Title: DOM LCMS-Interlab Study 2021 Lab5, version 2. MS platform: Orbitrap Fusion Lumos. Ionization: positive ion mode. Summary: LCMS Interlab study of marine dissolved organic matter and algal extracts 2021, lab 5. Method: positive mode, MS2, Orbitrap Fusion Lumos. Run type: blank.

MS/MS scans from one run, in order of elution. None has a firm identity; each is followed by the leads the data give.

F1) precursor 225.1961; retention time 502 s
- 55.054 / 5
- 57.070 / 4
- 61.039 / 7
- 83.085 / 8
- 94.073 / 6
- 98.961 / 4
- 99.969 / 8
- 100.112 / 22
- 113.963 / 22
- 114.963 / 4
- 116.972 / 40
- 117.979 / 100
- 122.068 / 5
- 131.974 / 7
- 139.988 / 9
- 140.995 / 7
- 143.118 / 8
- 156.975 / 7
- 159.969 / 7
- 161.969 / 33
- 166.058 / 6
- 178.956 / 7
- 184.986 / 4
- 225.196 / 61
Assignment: The ion is C13H25N2O+. Another ion of the same compound would help confirm this. Some main peaks are unassigned, so the spectrum may be mixed.

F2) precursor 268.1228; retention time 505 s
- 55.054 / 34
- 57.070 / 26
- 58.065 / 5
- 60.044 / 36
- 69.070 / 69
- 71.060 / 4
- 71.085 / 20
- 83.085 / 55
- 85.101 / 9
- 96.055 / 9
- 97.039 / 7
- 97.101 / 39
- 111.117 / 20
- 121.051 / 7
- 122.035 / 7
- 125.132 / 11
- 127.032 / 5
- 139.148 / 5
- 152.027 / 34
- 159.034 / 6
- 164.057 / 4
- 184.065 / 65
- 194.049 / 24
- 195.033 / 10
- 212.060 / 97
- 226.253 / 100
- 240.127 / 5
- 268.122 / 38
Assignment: Losses from the precursor: C4H8 to 212.060. Small ions: 125.132 C9H17+, 122.035 C5H4N3O+, 121.051 C5H5N4+, 111.117 C8H15+, 97.101 C7H13+, 97.039 C4H5N2O+, 96.055 C4H6N3+, 85.101 C6H13+, 83.085 C6H11+, 71.085 C5H11+, 69.070 C5H9+, 60.044 C2H6NO+, 58.065 C3H8N+, 57.070 C4H9+, 55.054 C4H7+.

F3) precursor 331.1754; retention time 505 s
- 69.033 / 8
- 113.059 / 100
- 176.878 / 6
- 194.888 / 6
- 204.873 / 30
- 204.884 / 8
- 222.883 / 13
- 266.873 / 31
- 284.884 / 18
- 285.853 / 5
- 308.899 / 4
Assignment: [M+H]+ of C16H26O7; a weak lead is Tetraethylene glycol dimethacrylate, C=C(C)C(=O)OCCOCCOCCOCCOC(=O)C(=C)C or something close to it.
Peak assignments: 69.033 C4H5O+ | 113.059 C6H9O2+
Ranked candidates for C16H26O7 [M+H]+: Tetraethylene glycol dimethacrylate, C=C(C)C(=O)OCCOCCOCCOCCOC(=O)C(=C)C, p=0.36 | something else, p=0.64

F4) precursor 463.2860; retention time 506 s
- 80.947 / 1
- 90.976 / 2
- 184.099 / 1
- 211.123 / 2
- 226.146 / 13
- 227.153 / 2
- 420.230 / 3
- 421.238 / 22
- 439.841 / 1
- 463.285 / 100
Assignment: Losses from the precursor: C3H6 to 421.238. Candidate ion formulas, none certain: C31H35N4+ (61% of fragment height). The first would be C31H34N4 as [M+H]+. Assuming C31H35N4+: fragments: 421.238 C28H29N4+, 227.153 C15H19N2+, 211.123 C14H15N2+.

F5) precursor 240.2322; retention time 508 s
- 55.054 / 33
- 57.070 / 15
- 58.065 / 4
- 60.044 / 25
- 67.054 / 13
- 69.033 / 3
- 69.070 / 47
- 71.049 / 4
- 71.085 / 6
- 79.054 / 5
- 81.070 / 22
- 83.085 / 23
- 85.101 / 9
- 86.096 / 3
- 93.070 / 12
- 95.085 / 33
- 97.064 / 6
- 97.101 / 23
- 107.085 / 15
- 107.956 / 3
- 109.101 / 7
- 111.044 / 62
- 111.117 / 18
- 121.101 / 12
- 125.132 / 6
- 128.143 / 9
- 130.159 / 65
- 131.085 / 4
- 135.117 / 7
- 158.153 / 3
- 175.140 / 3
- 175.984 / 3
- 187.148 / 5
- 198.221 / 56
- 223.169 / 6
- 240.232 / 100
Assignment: Best ion formula, uncertain: C15H30NO+.
Peak assignments: 55.054 C4H7+ (loss of C11H23NO) | 57.070 C4H9+ (loss of C11H21NO) | 58.065 C3H8N+ (loss of C12H22O) | 60.044 C2H6NO+ (loss of C13H24) | 67.054 C5H7+ (loss of C10H23NO) | 69.033 C4H5O+ (loss of C11H25N) | 69.070 C5H9+ (loss of C10H21NO) | 71.049 C4H7O+ (loss of C11H23N) | 71.085 C5H11+ (loss of C10H19NO) | 79.054 C6H7+ (loss of C9H23NO) | 81.070 C6H9+ (loss of C9H21NO) | 83.085 C6H11+ (loss of C9H19NO) | 85.101 C6H13+ (loss of C9H17NO) | 86.096 C5H12N+ (loss of C10H18O) | 93.070 C7H9+ (loss of C8H21NO) | 95.085 C7H11+ (loss of C8H19NO) | 97.064 C6H9O+ (loss of C9H21N) | 97.101 C7H13+ (loss of C8H17NO) | 107.085 C8H11+ (loss of C7H19NO) | 109.101 C8H13+ (loss of C7H17NO) | 111.117 C8H15+ (loss of C7H15NO) | 121.101 C9H13+ (loss of C6H17NO) | 125.132 C9H17+ (loss of C6H13NO) | 128.143 C8H18N+ (loss of C7H12O) | 130.159 C8H20N+ (loss of C7H10O) | 158.153 C9H20NO+ (loss of C6H10) | 198.221 C13H28N+ (loss of C2H2O) | 240.232 C15H30NO+ precursor

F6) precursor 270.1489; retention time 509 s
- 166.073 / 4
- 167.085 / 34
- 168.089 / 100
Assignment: Best ion formula, uncertain: C17H20NO2+. Some main peaks are unassigned, so the spectrum may be mixed.

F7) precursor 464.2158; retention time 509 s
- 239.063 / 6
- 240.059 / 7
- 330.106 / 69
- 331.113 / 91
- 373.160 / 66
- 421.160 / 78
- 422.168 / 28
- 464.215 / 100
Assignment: C30H30N3S+; most likely C30H29N3S as [M+H]+. No structure assigned.
Peak assignments: 239.063 C14H11N2S+ | 240.059 C13H10N3S+ | 330.106 C20H16N3S+ (loss of C10H14) | 331.113 C20H17N3S+• | 373.160 C23H23N3S+• | 421.160 C27H23N3S+• | 422.168 C27H24N3S+ (loss of C3H6) | 464.215 C30H30N3S+ precursor

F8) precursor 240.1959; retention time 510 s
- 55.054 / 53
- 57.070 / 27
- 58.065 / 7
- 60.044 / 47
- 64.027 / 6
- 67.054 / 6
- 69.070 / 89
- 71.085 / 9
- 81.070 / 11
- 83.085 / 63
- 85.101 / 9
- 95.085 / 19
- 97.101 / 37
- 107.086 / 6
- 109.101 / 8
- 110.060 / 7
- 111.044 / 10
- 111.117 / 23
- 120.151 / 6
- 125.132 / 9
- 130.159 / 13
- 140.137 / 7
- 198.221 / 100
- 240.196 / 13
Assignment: Best ion formula, uncertain: C14H26NO2+.
Peak assignments: 55.054 C4H7+ (loss of C10H19NO2) | 57.070 C4H9+ (loss of C10H17NO2) | 58.065 C3H8N+ (loss of C11H18O2) | 60.044 C2H6NO+ (loss of C12H20O) | 67.054 C5H7+ (loss of C9H19NO2) | 69.070 C5H9+ (loss of C9H17NO2) | 71.085 C5H11+ (loss of C9H15NO2) | 81.070 C6H9+ (loss of C8H17NO2) | 83.085 C6H11+ (loss of C8H15NO2) | 85.101 C6H13+ (loss of C8H13NO2) | 95.085 C7H11+ (loss of C7H15NO2) | 97.101 C7H13+ (loss of C7H13NO2) | 107.086 C8H11+ (loss of C6H15NO2) | 109.101 C8H13+ (loss of C6H13NO2) | 110.060 C6H8NO+ (loss of C8H18O) | 111.044 C6H7O2+ (loss of C8H19N) | 111.117 C8H15+ (loss of C6H11NO2) | 125.132 C9H17+ (loss of C5H9NO2) | 130.159 C8H20N+ (loss of C6H6O2) | 240.196 C14H26NO2+ precursor
